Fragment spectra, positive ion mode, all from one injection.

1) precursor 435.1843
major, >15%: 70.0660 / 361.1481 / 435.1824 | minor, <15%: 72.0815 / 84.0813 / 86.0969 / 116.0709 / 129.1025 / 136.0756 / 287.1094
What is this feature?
Small ions: 129.1025 C6H13N2O+, 116.0709 C5H10NO2+, 86.0969 C5H12N+, 84.0813 C5H10N+, 72.0815 C4H10N+. Formula: undetermined. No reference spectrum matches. Eluted at 2.2 min.

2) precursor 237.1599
major, >15%: 181.1700 [C11H21N2+ loss of C2O2] / 193.1702 [C12H21N2+ loss of CO2] / 237.1603 [C13H21N2O2+ (precursor)] | minor, <15%: 86.0970 [C5H12N+ loss of C8H9NO2] / 137.1076 [C8H13N2+ loss of C5H8O2] / 149.0600 [C9H9O2+ loss of C4H12N2] / 163.0752 [C10H11O2+ loss of C3H10N2] / 173.0961 [C12H13O+ loss of CH8N2O] / 191.0706 / 219.0653
Annotation?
Best ion formula, uncertain: C13H21N2O2+. (p = 0.64). Eluted at 2.4 min.

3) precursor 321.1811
major, >15%: 221.1286 [C12H17N2O2+ loss of C5H8O2] / 321.1812 [C17H25N2O4+ (precursor)] | minor, <15%: 55.0550 [C4H7+] / 70.0658 [C4H8N+] / 84.0815 [C5H10N+] / 86.0971 [C5H12N+] / 101.0600 [C5H9O2+] / 110.0609 [C6H8NO+] / 116.0708 [C5H10NO2+] / 120.0810 [C8H10N+]
Which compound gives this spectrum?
Best ion formula, uncertain: C17H25N2O4+. Another ion of the same compound would help confirm this. (p = 0.58). Eluted at 2.2 min.

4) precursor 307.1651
major, >15%: 114.0553 [C5H8NO2+ loss of C11H15NO2] / 116.0712 [C5H10NO2+ loss of C11H13NO2] / 307.1658 [C16H23N2O4+ (precursor)] | minor, <15%: 70.0658 [C4H8N+] / 96.0450 [C5H6NO+] / 110.0606 [C6H8NO+ loss of C10H15NO3] / 207.1142 [C11H15N2O2+ loss of C5H8O2] / 219.9700 / 237.9810 / 248.9699
What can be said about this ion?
C16H23N2O4+; most likely C16H22N2O4 as [M+H]+. No structure assigned. (p = 0.74). Eluted at 1.5 min.

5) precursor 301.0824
major, >15%: 283.0717 [C15H11N2O4+ loss of H2O] / 301.0822 [C15H13N2O5+ (precursor)] | minor, <15%: 84.0810 / 86.0970 / 158.1177 / 255.1706 / 283.1393
Best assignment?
C15H13N2O5+; most likely C15H12N2O5 as [M+H]+. No structure assigned. (p = 0.81). Eluted at 1.0 min.
Structure candidates for C15H12N2O5 [M+H]+, most likely first: CN(C)c1ccc2nc3c(C(=O)O)cc(=O)c(O)c-3oc2c1, p=0.35 | CC(=O)c1cc(N=Nc2ccc(O)c(C(=O)O)c2)ccc1O, p=0.09 | 5-[[4-(carboxymethyl)phenyl]diazenyl]-2-hydroxybenzoic acid, O=C(O)Cc1ccc(N=Nc2ccc(O)c(C(=O)O)c2)cc1, p=0.07 | none of these, p=0.49

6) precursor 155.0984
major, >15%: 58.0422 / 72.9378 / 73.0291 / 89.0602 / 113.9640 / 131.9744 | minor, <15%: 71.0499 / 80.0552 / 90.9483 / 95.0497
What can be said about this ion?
Formula: undetermined. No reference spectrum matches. Eluted at 2.8 min.

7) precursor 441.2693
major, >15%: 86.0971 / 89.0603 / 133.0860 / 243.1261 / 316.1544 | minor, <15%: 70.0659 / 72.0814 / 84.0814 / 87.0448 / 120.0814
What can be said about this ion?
Small ions: 133.0860 C6H13O3+, 120.0814 C8H10N+, 89.0603 C4H9O2+, 87.0448 C4H7O2+, 86.0971 C5H12N+, 84.0814 C5H10N+, 72.0814 C4H10N+, 70.0659 C4H8N+. Formula: undetermined. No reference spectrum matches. Eluted at 2.6 min.

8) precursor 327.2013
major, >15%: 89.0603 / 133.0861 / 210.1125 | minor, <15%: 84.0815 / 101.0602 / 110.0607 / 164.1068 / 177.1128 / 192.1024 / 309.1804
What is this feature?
Small ions: 133.0861 C6H13O3+, 101.0602 C5H9O2+, 89.0603 C4H9O2+. Formula: undetermined. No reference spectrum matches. Eluted at 2.2 min.

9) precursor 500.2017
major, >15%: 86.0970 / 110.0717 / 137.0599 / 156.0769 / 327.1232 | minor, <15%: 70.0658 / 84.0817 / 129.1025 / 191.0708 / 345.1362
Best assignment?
Small ions: 156.0769 C6H10N3O2+, 129.1025 C6H13N2O+, 110.0717 C5H8N3+, 86.0970 C5H12N+, 70.0658 C4H8N+. Formula: undetermined. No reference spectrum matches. Eluted at 2.3 min.

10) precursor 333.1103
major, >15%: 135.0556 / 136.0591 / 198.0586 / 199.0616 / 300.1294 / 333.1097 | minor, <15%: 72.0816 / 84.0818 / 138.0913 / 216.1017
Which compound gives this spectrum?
Small ions: 138.0913 C8H12NO+, 72.0816 C4H10N+. Formula: undetermined. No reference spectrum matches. Eluted at 2.2 min.

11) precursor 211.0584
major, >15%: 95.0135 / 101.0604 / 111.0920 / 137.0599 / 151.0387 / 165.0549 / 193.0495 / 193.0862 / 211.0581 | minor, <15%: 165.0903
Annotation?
Precursor loses H2O to 193.0495, C2H4O2 to 151.0387. Small ions: 101.0604 C5H9O2+. Formula: undetermined. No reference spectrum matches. Eluted at 0.9 min.

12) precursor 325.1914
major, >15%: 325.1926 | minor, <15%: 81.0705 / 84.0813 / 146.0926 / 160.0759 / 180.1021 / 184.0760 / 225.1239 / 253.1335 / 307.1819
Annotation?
Precursor loses H2O to 307.1819. Small ions: 146.0926 C5H12N3O2+, 84.0813 C5H10N+, 81.0705 C6H9+. Formula: undetermined. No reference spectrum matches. Eluted at 2.4 min.

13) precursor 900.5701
major, >15%: 87.0447 [C4H7O2+] / 89.0603 [C4H9O2+] / 133.0861 [C6H13O3+] | minor, <15%: 73.0655 / 90.0637 / 117.0917 / 131.0704 [C6H11O3+] / 134.0894 / 175.0968 / 177.1121 [C8H17O4+]
Identity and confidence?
Best ion formula, uncertain: C40H86NO20+. (p = 0.51). Eluted at 3.1 min.

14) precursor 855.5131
major, >15%: 87.0448 [C4H7O2+] / 89.0603 [C4H9O2+] / 133.0861 [C6H13O3+] | minor, <15%: 73.0655 / 91.9185 / 117.0912 / 131.0705 [C6H11O3+] / 177.1125 [C8H17O4+] / 517.1516 / 586.4883
Identity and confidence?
Best ion formula, uncertain: C38H79O20+. (p = 0.54). Eluted at 3.1 min.
Structure candidates for C38H78O20 [M+H]+, most likely first: OCCOCCOCCOCCOCCOCCOCCOCCOCCOCCOCCOCCOCCOCCOCCOCCOCCOCCOCCO, p=0.39 | none of these, p=0.61

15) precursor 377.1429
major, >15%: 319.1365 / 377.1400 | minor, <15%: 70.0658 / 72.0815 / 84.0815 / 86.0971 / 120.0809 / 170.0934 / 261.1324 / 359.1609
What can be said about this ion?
Small ions: 120.0809 C8H10N+, 86.0971 C5H12N+, 84.0815 C5H10N+, 72.0815 C4H10N+, 70.0658 C4H8N+. Formula: undetermined. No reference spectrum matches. Eluted at 2.2 min.

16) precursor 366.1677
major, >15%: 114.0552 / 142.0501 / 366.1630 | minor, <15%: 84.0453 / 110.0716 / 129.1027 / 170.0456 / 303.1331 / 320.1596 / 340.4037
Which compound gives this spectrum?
Small ions: 142.0501 C6H8NO3+, 129.1027 C6H13N2O+, 114.0552 C5H8NO2+, 110.0716 C5H8N3+. Formula: undetermined. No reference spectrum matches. Eluted at 1.0 min.

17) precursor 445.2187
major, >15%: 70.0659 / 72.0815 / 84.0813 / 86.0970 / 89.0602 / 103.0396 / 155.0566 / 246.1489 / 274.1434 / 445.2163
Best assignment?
Small ions: 103.0396 C4H7O3+, 89.0602 C4H9O2+, 86.0970 C5H12N+, 84.0813 C5H10N+, 72.0815 C4H10N+. Formula: undetermined. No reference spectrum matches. Eluted at 2.5 min.

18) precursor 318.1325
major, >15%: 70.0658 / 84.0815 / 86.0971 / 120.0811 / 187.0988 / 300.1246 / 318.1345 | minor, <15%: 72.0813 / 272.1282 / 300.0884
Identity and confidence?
Precursor loses CH2O2 to 272.1282. Small ions: 120.0811 C8H10N+, 86.0971 C5H12N+, 84.0815 C5H10N+, 72.0813 C4H10N+, 70.0658 C4H8N+. Formula: undetermined. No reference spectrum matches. Eluted at 2.2 min.

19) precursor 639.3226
major, >15%: 70.0659 [C4H8N+] / 74.0607 [C3H8NO+] / 89.0601 [C4H9O2+] / 90.0637 / 116.0708 [C5H10NO2+] / 133.0863 [C6H13O3+] / 236.1128 [C9H18NO6+] / 263.1388 [C14H19N2O3+] / 349.1967 / 377.1907
Identity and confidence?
C30H47N4O11+; most likely C30H46N4O11 as [M+H]+. No structure assigned. (p = 0.86). Eluted at 2.8 min.
Structure candidates for C30H46N4O11 [M+H]+, most likely first: CCC(C)C(NC(=O)C(NCC(=O)C(O)C(O)C(O)CO)C(C)O)C(=O)NC(Cc1ccccc1)C(=O)N1CCCC1C(=O)O (in silico), p=0.12 | CC(C)CC(NC(=O)C(NCC(=O)C(O)C(O)C(O)CO)C(C)O)C(=O)NC(Cc1ccccc1)C(=O)N1CCCC1C(=O)O (in silico), p=0.08 | none of these, p=0.80

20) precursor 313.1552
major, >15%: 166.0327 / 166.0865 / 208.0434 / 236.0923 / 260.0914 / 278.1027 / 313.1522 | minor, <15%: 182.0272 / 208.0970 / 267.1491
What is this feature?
Precursor loses CH2O2 to 267.1491. Formula: undetermined. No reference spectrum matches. Eluted at 1.5 min.

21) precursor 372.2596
major, >15%: 70.0658 / 84.0813 / 86.0970 / 89.0603 [C4H9O2+] / 133.0860 [C6H13O3+] / 177.1123 [C8H17O4+ loss of C8H21NO4] / 327.2006 | minor, <15%: 72.0816 / 111.0449 [C6H7O2+] / 116.0712
What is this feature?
Best ion formula, uncertain: C16H38NO8+. Likely class: Organooxygen compounds. (p = 0.87). Eluted at 2.2 min.

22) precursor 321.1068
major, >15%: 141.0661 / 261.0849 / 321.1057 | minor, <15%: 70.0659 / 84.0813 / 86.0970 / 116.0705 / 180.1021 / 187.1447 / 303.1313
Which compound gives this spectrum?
Small ions: 141.0661 C6H9N2O2+, 116.0705 C5H10NO2+, 86.0970 C5H12N+, 84.0813 C5H10N+, 70.0659 C4H8N+. Formula: undetermined. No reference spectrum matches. Eluted at 0.7 min.

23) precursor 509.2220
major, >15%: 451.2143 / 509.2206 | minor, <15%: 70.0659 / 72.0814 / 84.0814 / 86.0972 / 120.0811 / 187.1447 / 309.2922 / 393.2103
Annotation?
Small ions: 120.0811 C8H10N+, 86.0972 C5H12N+, 84.0814 C5H10N+, 72.0814 C4H10N+, 70.0659 C4H8N+. Formula: undetermined. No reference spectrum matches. Eluted at 2.6 min.

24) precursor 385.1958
major, >15%: 385.1982 [C18H29N2O7+ (precursor)] | minor, <15%: 70.0658 [C4H8N+] / 72.0816 [C4H10N+] / 84.0811 [C5H10N+] / 160.0971 [C7H14NO3+] / 187.1078 [C8H15N2O3+ loss of C10H14O4] / 208.0960 / 223.1082 [C11H15N2O3+ loss of C7H14O4] / 332.6623 / 333.1635
Identity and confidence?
Best ion formula, uncertain: C18H29N2O7+. This scan alone may not settle the call. (p = 0.55). Eluted at 0.7 min.

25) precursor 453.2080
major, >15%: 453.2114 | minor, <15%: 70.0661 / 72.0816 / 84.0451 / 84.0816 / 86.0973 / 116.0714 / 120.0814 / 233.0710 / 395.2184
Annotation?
Small ions: 120.0814 C8H10N+, 116.0714 C5H10NO2+, 84.0816 C5H10N+, 84.0451 C4H6NO+, 72.0816 C4H10N+. Formula: undetermined. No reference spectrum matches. Eluted at 2.5 min.

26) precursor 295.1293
major, >15%: 100.0762 [C5H10NO+ loss of C9H9NO4] / 101.0601 [C5H9O2+ loss of C9H10N2O3] / 295.1289 [C14H19N2O5+ (precursor)] | minor, <15%: 55.0550 [C4H7+] / 82.0659 [C5H8N+] / 84.0813 [C5H10N+] / 86.0970 [C5H12N+] / 107.0496 [C7H7O+ loss of C7H12N2O4] / 136.0759 [C8H10NO+ loss of C6H9NO4] / 195.0760 [C9H11N2O3+ loss of C5H8O2]
Annotation?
Best ion formula, uncertain: C14H19N2O5+. (p = 0.69). Eluted at 2.2 min.

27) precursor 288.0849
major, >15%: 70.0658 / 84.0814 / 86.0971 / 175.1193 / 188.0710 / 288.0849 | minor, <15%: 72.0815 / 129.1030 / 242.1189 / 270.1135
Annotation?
Small ions: 129.1030 C6H13N2O+, 86.0971 C5H12N+, 84.0814 C5H10N+, 72.0815 C4H10N+, 70.0658 C4H8N+. Formula: undetermined. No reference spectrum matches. Eluted at 2.2 min.

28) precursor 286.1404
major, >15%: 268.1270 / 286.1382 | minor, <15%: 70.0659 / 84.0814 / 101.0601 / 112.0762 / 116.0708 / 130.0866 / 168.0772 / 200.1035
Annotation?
Small ions: 168.0772 C7H10N3O2+, 130.0866 C6H12NO2+, 116.0708 C5H10NO2+, 112.0762 C6H10NO+, 101.0601 C5H9O2+, 84.0814 C5H10N+, 70.0659 C4H8N+. Formula: undetermined. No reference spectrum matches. Eluted at 0.4 min.

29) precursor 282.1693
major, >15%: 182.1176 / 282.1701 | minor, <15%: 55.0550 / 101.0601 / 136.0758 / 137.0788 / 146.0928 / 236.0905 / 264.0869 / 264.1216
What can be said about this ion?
Small ions: 146.0928 C5H12N3O2+, 136.0758 C8H10NO+, 101.0601 C5H9O2+. Formula: undetermined. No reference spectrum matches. Eluted at 0.6 min.

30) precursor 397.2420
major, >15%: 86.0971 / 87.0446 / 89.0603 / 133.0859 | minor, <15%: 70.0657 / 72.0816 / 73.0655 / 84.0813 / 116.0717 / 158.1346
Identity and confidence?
Small ions: 133.0859 C6H13O3+, 89.0603 C4H9O2+, 87.0446 C4H7O2+, 86.0971 C5H12N+, 84.0813 C5H10N+, 70.0657 C4H8N+. Formula: undetermined. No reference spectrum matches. Eluted at 2.7 min.

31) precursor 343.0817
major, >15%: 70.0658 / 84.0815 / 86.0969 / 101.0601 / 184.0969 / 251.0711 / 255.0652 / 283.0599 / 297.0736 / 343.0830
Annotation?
Small ions: 101.0601 C5H9O2+, 86.0969 C5H12N+, 84.0815 C5H10N+, 70.0658 C4H8N+. Formula: undetermined. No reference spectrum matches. Eluted at 2.0 min.

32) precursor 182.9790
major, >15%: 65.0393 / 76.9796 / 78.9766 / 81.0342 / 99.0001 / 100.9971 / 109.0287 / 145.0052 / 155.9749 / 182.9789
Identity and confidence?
Formula: undetermined. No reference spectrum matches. Eluted at 2.3 min.

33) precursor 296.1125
major, >15%: 70.0658 [C4H8N+] / 206.1174 [C12H16NO2+ loss of C2H2O4] / 296.1143 [C14H18NO6+ (precursor)] | minor, <15%: 84.0815 [C5H10N+] / 107.0494 [C7H7O+ loss of C7H11NO5] / 111.0445 [C6H7O2+ loss of C8H11NO4] / 134.0606 [C8H8NO+ loss of C6H10O5] / 151.0395 [C8H7O3+ loss of C6H11NO3] / 232.0979 [C13H14NO3+ loss of CH2O2 + H2O] / 278.1014
Which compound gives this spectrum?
C14H18NO6+; most likely C14H17NO6 as [M+H]+. No structure assigned. (p = 0.82). Eluted at 0.4 min.

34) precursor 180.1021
major, >15%: 55.0551 [C4H7+ loss of C6H7NO2] / 80.0502 [C5H6N+ loss of C5H8O2] / 101.0602 [C5H9O2+ loss of C5H5N] / 180.1019 [C10H14NO2+ (precursor)] | minor, <15%: 83.0496 [C5H7O+ loss of C5H7NO] / 94.0654 [C6H8N+ loss of C4H6O2] / 120.0809 [C8H10N+ loss of C2H4O2] / 134.0962 [C9H12N+ loss of CH2O2] / 150.0910 [C9H12NO+ loss of CH2O] / 152.0705 [C8H10NO2+ loss of C2H4]
What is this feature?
C10H14NO2+; most likely C10H14NO2 as [M]+. No structure assigned. (p = 0.87). Eluted at 2.1 min.
Structure candidates for C10H14NO2 [M]+, most likely first: carboxybutylpyridinium, O=C(O)CCCC[n+]1ccccc1, p=0.54 | none of these, p=0.46

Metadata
Organism or sample type: Homo sapiens
MS platform: Q Exactive
Treatment: anti-inflammatory diet
Time: visit T2
Method: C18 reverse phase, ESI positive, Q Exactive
Extract: methanol-water (1:1)
Material: feces
Clinical group: rheumatoid arthritis
Project: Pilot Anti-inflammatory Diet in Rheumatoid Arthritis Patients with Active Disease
